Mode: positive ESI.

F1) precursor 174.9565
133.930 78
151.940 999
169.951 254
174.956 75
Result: Reads as inorganic or metal-containing ion. Elutes at 36 s.

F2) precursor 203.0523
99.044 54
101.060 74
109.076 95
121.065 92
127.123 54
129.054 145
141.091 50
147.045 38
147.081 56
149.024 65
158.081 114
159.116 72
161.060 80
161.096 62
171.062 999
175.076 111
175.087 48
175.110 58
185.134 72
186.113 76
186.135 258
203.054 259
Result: Tentative composition C6H12NaO6+. Elutes at 37 s.

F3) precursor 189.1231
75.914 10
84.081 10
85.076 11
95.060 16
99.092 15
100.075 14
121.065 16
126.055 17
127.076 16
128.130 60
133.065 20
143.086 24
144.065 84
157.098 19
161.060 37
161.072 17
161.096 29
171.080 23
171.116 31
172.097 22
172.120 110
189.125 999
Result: Mass differences fit NH3 to 172.097, CH4O to 157.098, C2H7N to 144.065. Candidate ion formulas, none certain: C8H17N2O3+ (54% of fragment height). Top candidate: [M+H]+ of C8H16N2O3. If C8H17N2O3+: fragment formulas: 172.097 C8H14NO3+, 157.098 C7H13N2O2+, 144.065 C6H10NO3+, 126.055 C6H8NO2+, 100.075 C5H10NO+, 99.092 C5H11N2+, 95.060 C5H7N2+, 85.076 C4H9N2+, 84.081 C5H10N+. Elutes at 37 s.

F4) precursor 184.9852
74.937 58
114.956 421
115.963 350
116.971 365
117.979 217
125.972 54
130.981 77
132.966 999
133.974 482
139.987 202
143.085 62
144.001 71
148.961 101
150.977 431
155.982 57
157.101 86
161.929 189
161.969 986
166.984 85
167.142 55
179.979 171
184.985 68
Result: Reads as inorganic or metal-containing ion. Elutes at 44 s.

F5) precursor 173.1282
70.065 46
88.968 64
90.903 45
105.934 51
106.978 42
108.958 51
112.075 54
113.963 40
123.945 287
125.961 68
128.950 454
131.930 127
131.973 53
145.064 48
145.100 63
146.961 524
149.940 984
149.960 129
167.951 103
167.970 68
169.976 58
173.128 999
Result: Tentative composition C8H17N2O2+. Elutes at 51 s.

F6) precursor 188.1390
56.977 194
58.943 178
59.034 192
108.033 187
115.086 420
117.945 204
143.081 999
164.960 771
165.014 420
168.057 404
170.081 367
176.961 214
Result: Likely formula C8H17N3O2 ([M+H]+, ion C8H18N3O2+). Elutes at 54 s.

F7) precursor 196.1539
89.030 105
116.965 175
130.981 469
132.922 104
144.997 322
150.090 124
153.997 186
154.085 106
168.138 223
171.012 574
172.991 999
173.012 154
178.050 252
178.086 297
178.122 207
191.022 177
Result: Tentative composition C8H22NO4+. Another ion of the same compound would help confirm this. Elutes at 57 s.

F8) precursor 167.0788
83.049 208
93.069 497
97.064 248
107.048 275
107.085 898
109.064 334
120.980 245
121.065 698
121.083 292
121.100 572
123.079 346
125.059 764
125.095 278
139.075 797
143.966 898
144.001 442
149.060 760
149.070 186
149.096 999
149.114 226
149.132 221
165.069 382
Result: Fragments with one fitting formula: 107.048 C7H7O+, 97.064 C6H9O+, 83.049 C5H7O+. Elutes at 64 s.

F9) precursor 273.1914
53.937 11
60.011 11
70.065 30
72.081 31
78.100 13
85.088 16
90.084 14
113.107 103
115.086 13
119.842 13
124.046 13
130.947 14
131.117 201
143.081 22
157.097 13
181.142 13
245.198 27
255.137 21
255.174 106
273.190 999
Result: Fragments with one fitting formula: 157.097 C7H13N2O2+, 143.081 C6H11N2O2+, 131.117 C6H15N2O+, 115.086 C5H11N2O+, 113.107 C6H13N2+, 72.081 C4H10N+, 70.065 C4H8N+. Elutes at 83 s.

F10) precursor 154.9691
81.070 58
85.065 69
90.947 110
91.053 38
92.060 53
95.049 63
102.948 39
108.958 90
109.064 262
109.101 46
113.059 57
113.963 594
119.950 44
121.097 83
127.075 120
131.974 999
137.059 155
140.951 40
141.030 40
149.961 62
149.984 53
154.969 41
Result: Reads as inorganic or metal-containing ion. Elutes at 97 s.

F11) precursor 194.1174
59.971 6
72.081 16 C4H10N+ (C7H6O2 lost)
105.092 6
108.890 7
135.044 24 C8H7O2+ (C3H9N lost)
148.112 19 C10H14N+ (CH2O2 lost)
149.060 29 C9H9O2+ (C2H7N lost)
166.086 10 C9H12NO2+ (C2H4 lost)
166.098 22 C10H14O2+•
170.973 24
176.034 13
176.071 14
176.107 178 C11H14NO+ (H2O lost)
194.117 999 precursor
Result: Likely formula C11H15NO2 ([M+H]+, ion C11H16NO2+). Elutes at 107 s.

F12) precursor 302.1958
55.015 16
59.932 18
59.988 18
102.091 431 C5H12NO+
123.117 169 C9H15+ (C6H13NO5 lost)
150.000 29
154.170 18
190.233 21
223.274 20
233.756 19
270.169 255 C14H24NO4+ (CH4O lost)
277.996 21
302.195 999 precursor
Result: Tentative composition C15H28NO5+. Elutes at 118 s.

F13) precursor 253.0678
87.043 25 C4H7O2+ (C6H7NaO4 lost)
89.059 51 C4H9O2+ (C6H5NaO4 lost)
94.023 12
103.038 99 C4H7O3+ (C6H7NaO3 lost)
103.993 12
121.085 22
131.069 32 C6H11O3+ (C4H3NaO3 lost)
133.086 72 C6H13O3+ (C4HNaO3 lost)
165.089 14
166.086 26
207.027 29
207.099 14
208.982 13
209.077 39 C9H14NaO4+ (CO2 lost)
217.012 13
227.057 14
235.021 11
235.058 32 C10H12NaO5+ (H2O lost)
235.093 23
235.131 24
237.765 12
253.067 999 precursor
Result: Tentative composition C10H14NaO6+. Elutes at 122 s.

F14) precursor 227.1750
83.085 11
100.112 508 C6H14N+ (C6H9NO2 lost)
114.091 12
117.138 18
163.075 12
167.069 14
181.085 12
191.069 11
201.043 14
209.080 28
209.164 370 C12H21N2O+ (H2O lost)
227.175 999 precursor
Result: Likely formula C12H22N2O2 ([M+H]+, ion C12H23N2O2+). Elutes at 123 s.
Possible structures for C12H22N2O2 [M+H]+ (probability): 1,8-diazacyclotetradecane-2,7-dione, O=C1CCCCC(=O)NCCCCCCN1 (37%) | other (63%)

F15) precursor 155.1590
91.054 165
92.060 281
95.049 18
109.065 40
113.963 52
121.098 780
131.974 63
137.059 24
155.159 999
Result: Not annotated. Elutes at 144 s.

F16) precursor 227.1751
100.112 705 C6H14N+ (C6H9NO2 lost)
117.138 19
209.165 459 C12H21N2O+ (H2O lost)
227.175 999 precursor
Result: Likely formula C12H22N2O2 ([M+H]+, ion C12H23N2O2+). Elutes at 149 s.
Possible structures for C12H22N2O2 [M+H]+ (probability): 1,8-diazacyclotetradecane-2,7-dione, O=C1CCCCC(=O)NCCCCCCN1 (38%) | other (62%)

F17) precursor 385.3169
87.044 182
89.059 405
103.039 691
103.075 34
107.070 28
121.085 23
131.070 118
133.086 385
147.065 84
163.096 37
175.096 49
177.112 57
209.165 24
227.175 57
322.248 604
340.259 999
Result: Mass differences fit C2H7N to 340.259. Fragments with one fitting formula: 147.065 C6H11O4+, 133.086 C6H13O3+, 131.070 C6H11O3+, 103.039 C4H7O3+, 89.059 C4H9O2+, 87.044 C4H7O2+. Possible markers: 133.086 (polyethylene glycol unit), 89.059 (polyethylene glycol unit). Elutes at 196 s.

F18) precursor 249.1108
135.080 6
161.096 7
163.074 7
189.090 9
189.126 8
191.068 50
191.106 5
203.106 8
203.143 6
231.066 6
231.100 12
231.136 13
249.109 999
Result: Mass differences fit H2O to 231.100, CH2O2 to 203.106, C2H4O2 to 189.090. Fragments with one fitting formula: 135.080 C9H11O+. Elutes at 226 s.

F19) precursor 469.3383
100.112 35 C6H14N+
209.164 37 C12H21N2O+
210.149 16
226.143 72 C12H20NO3+
226.191 21
227.175 38 C12H23N2O2+
243.170 31 C12H23N2O3+
342.274 15
352.222 17
353.206 53 C18H29N2O5+ (C6H16N2 lost)
409.315 14
423.332 28 C23H43N4O3+ (CH2O2 lost)
433.316 105 C24H41N4O3+ (2 H2O lost)
441.342 16
451.327 689 C24H43N4O4+ (H2O lost)
469.337 999 precursor
Result: Likely formula C24H44N4O5 ([M+H]+, ion C24H45N4O5+). Elutes at 231 s.
Possible structures for C24H44N4O5 [M+H]+ (probability): O=C1CCCCC(=O)NCCCCCCNC(=O)CC(O)CCC(=O)NCCCCCCN1 (in silico) (9%) | O=C1CCCCC(=O)NCCCCCCNC(=O)C(O)CCCC(=O)NCCCCCCN1 (in silico) (3%) | O=C1CCCCC(=O)NCCCCC(O)CNC(=O)CCCCC(=O)NCCCCCCN1 (in silico) (3%) | other (85%)

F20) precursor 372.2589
59.049 207 C3H7O+
89.059 40 C4H9O2+
103.075 999 C5H11O2+
133.086 57 C6H13O3+
147.101 481 C7H15O3+
Result: Likely COCCOCCOCCOCCOCCOCCOCCOC (C16H34O8, [M+NH4]+). Likely class: Organooxygen compounds. Elutes at 260 s.
Possible structures for C16H34O8 [M+NH4]+ (probability): COCCOCCOCCOCCOCCOCCOCCOC (79%) | other (21%)

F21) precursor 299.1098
99.044 7
127.036 20 C4H8NaO3+ (C8H12O4 lost)
195.062 209 C8H12NaO4+ (C4H8O3 lost)
213.073 340 C8H14NaO5+ (C4H6O2 lost)
263.127 12
281.135 9
299.110 999 precursor
Result: Likely 3R-[3R-(3R-Hydroxybutyryloxy)-butyryloxy)buteric acid, CC(O)CC(=O)OC(C)CC(=O)OC(C)CC(=O)O (C12H20O7, [M+Na]+). Elutes at 262 s.
Possible structures for C12H20O7 [M+Na]+ (probability): 3R-[3R-(3R-Hydroxybutyryloxy)-butyryloxy)buteric acid, CC(O)CC(=O)OC(C)CC(=O)OC(C)CC(=O)O (71%) | other (29%)

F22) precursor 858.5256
87.044 149 C4H7O2+
89.059 833 C4H9O2+
99.043 20
101.059 72 C5H9O2+
107.070 40 C4H11O3+
127.075 31
131.070 64 C6H11O3+
133.086 999 C6H13O3+
145.085 47 C7H13O3+
171.102 20
175.097 29
177.112 235 C8H17O4+
Result: Tentative composition C37H80NO20+. Elutes at 269 s.

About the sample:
Source given for the study: environmental samples
Instrument: LTQ Orbitrap Elite
Sample metadata: site: Border Field; material: aerosol; method: LC-MS/MS positive mode, LTQ Orbitrap Elite; setting: coastal air; latitude and longitude as deposited: 32.54 N, 117.12 W
Data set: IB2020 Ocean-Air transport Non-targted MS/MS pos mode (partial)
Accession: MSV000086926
